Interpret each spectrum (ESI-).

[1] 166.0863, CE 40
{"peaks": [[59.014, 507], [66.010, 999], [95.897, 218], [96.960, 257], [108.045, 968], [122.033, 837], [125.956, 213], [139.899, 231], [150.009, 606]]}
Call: Fragments with one fitting formula: 108.045 C6H6NO-, 59.014 C2H3O2-. Observed at 196 s.

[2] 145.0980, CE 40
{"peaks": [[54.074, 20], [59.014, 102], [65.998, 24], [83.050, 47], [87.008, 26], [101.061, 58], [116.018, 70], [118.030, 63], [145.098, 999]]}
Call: Best ion formula, uncertain: C6H13N2O2-. Observed at 200 s.
Assigned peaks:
59.014 C2H3O2- (loss of C4H10N2)
65.998 C3NO- (loss of C3H13NO)
83.050 C5H7O- (loss of CH6N2O)
101.061 C5H9O2- (loss of CH4N2)
145.098 C6H13N2O2- precursor

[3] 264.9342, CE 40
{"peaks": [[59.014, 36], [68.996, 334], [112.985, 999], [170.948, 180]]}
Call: Likely inorganic or metal-containing ion. Observed at 200 s.

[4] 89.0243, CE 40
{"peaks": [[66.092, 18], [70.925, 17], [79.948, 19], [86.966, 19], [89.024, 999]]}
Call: Best ion formula, uncertain: C3H5O3-. Observed at 202 s.

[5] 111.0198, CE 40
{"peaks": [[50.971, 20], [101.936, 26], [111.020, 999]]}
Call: The ion is C4H3N2O2-. This scan alone may not settle the call. Observed at 210 s.

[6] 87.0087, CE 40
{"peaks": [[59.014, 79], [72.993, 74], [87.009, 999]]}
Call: Likely formula C3H4O3 ([M-H]-, ion C3H3O3-). Observed at 218 s.
Chance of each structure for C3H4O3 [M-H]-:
Glycidic acid, O=C(O)C1CO1 (0.17)
2,3-dihydroxycyclopropan-1-one, O=C1C(O)C1O (0.06)
hydroxypyruvaldehyde, O=CC(=O)CO (0.03)
other (0.74)
Assigned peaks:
59.014 C2H3O2- (loss of CO)
72.993 C2HO3- (loss of CH2)
87.009 C3H3O3- precursor

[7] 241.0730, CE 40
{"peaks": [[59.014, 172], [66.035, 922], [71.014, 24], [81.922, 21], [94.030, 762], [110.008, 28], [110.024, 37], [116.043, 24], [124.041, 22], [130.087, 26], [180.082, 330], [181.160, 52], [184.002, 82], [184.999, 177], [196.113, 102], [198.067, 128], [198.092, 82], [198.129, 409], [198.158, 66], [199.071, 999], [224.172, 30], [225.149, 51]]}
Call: Losses from the precursor: HNCO to 198.067. Fragments with one fitting formula: 94.030 C5H4NO-, 66.035 C4H4N-, 59.014 C2H3O2-. Observed at 222 s.

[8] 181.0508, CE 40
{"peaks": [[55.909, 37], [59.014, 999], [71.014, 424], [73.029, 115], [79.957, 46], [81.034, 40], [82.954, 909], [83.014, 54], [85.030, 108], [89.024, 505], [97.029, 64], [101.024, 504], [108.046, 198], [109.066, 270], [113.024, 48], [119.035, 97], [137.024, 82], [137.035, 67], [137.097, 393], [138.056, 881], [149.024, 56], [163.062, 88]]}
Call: Best ion formula, uncertain: C9H9O4-. Observed at 223 s.
Assigned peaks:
59.014 C2H3O2-
71.014 C3H3O2-
73.029 C3H5O2-
83.014 C4H3O2- (loss of C5H6O2)
85.030 C4H5O2- (loss of C5H4O2)
89.024 C3H5O3- (loss of C6H4O)
97.029 C5H5O2- (loss of C4H4O2)
101.024 C4H5O3- (loss of C5H4O)
109.066 C7H9O- (loss of C2O3)
113.024 C5H5O3- (loss of C4H4O)
137.024 C7H5O3- (loss of C2H4O)
149.024 C8H5O3- (loss of CH4O)

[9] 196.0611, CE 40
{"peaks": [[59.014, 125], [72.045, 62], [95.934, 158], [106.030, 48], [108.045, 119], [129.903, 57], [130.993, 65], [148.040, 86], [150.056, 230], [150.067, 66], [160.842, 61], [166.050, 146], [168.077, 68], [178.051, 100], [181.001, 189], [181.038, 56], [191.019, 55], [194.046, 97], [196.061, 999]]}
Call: Best ion formula, uncertain: C9H10NO4-. Observed at 224 s.
Assigned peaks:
59.014 C2H3O2-
72.045 C3H6NO-
106.030 C6H4NO- (loss of C3H6O3)
108.045 C6H6NO- (loss of C3H4O3)
148.040 C8H6NO2- (loss of CH4O2)
150.056 C8H8NO2- (loss of CH2O2)
166.050 C8H8NO3- (loss of CH2O)
178.051 C9H8NO3- (loss of H2O)
181.038 C8H7NO4-•
196.061 C9H10NO4- precursor

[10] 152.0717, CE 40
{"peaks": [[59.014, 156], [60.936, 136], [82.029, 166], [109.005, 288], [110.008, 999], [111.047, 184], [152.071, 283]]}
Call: Best ion formula, uncertain: C8H10NO2-. Some main peaks are unassigned, so the spectrum may be mixed. Observed at 224 s.

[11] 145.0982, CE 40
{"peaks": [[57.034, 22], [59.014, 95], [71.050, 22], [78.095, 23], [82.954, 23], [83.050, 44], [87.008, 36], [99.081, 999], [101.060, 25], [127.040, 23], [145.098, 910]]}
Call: The ion is C6H13N2O2-. The spectrum may be mixed. Observed at 230 s.

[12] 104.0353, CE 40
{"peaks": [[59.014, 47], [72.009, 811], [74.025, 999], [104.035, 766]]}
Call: [M-H]- of C3H7NO3; a weak lead is SERINE, NC(CO)C(=O)O or something close to it. Likely class: Carboxylic acids and derivatives. Observed at 231 s.
Chance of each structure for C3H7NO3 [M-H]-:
SERINE, NC(CO)C(=O)O (0.44)
other (0.56)
Assigned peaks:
59.014 C2H3O2- (loss of CH3NO)
72.009 C2H2NO2- (loss of CH4O)
74.025 C2H4NO2- (loss of CH2O)
104.035 C3H6NO3- precursor

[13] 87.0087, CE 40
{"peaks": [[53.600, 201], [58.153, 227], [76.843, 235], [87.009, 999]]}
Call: The ion is C3H3O3-. Another ion of the same compound would help confirm this. Observed at 231 s.

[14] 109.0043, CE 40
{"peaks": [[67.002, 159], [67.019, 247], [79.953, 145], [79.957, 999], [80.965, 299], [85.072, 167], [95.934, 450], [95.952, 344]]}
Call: Likely inorganic or metal-containing ion. Observed at 233 s.

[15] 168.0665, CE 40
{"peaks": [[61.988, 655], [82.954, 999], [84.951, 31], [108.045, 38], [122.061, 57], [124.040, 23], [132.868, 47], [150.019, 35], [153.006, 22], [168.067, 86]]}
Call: The ion is C8H10NO3-. Some main peaks are unassigned, so the spectrum may be mixed. The spectrum may be mixed. Observed at 236 s.

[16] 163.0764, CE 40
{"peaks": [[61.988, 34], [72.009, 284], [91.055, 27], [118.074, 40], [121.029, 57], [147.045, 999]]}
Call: Tentatively 4-Isopropylbenzoic acid, CC(C)c1ccc(C(=O)O)cc1 (C10H12O2, [M-H]-). Observed at 239 s.
Chance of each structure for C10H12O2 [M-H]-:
4-Isopropylbenzoic acid, CC(C)c1ccc(C(=O)O)cc1 (0.53)
gamma-Thujaplicin, CC(C)c1ccc(O)c(=O)cc1 (0.07)
other (0.40)
Assigned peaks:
121.029 C7H5O2- (loss of C3H6)
147.045 C9H7O2- (loss of CH4)

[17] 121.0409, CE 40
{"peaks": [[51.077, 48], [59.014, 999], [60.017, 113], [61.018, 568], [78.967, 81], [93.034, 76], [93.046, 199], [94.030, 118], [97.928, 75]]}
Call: Fragments with one fitting formula: 94.030 C5H4NO-, 93.046 C5H5N2-, 93.034 C6H5O-. The spectrum may be mixed. Observed at 243 s.

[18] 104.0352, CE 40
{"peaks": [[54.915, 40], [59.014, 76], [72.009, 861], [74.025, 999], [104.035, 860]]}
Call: [M-H]- of C3H7NO3; a weak lead is SERINE, NC(CO)C(=O)O or something close to it. Likely class: Carboxylic acids and derivatives. Observed at 255 s.
Chance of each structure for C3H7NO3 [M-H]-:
SERINE, NC(CO)C(=O)O (0.44)
other (0.56)
Assigned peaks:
59.014 C2H3O2- (loss of CH3NO)
72.009 C2H2NO2- (loss of CH4O)
74.025 C2H4NO2- (loss of CH2O)
104.035 C3H6NO3- precursor

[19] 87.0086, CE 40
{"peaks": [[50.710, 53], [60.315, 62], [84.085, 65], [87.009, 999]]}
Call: Best ion formula, uncertain: C3H3O3-. This scan alone may not settle the call. Observed at 278 s.

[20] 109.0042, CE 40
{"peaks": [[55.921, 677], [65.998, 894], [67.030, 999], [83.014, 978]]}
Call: Best ion formula, uncertain: C4HN2O2-. Some main peaks are unassigned, so the spectrum may be mixed. Observed at 281 s.

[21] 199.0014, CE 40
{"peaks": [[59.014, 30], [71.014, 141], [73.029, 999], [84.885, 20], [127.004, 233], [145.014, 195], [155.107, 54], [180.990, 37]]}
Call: Tentative formulas, best first: C4H8O7P- (score 0.66, explains 59%); C5H8ClO6- (score 0.33, explains 86%). The first would be C4H9O7P as [M-H]-. Under C4H8O7P-: main product ions: 73.029 C3H5O2-, 71.014 C3H3O2-. Observed at 282 s.

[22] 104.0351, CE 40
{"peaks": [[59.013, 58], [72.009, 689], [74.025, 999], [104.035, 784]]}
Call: [M-H]- of C3H7NO3; a weak lead is SERINE, NC(CO)C(=O)O or something close to it. Likely class: Carboxylic acids and derivatives. Observed at 283 s.
Chance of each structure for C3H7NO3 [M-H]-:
SERINE, NC(CO)C(=O)O (0.44)
other (0.56)
Assigned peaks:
59.013 C2H3O2- (loss of CH3NO)
72.009 C2H2NO2- (loss of CH4O)
74.025 C2H4NO2- (loss of CH2O)
104.035 C3H6NO3- precursor

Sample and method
Species named by the depositors: Homo sapiens
Mass spectrometer: Thermo Q Exactive Plus Orbitrap
Sample metadata: chromatography: HILIC; Water''s Xbridge amide (100 x 3mm, 3.5 um); material: Brain
Study: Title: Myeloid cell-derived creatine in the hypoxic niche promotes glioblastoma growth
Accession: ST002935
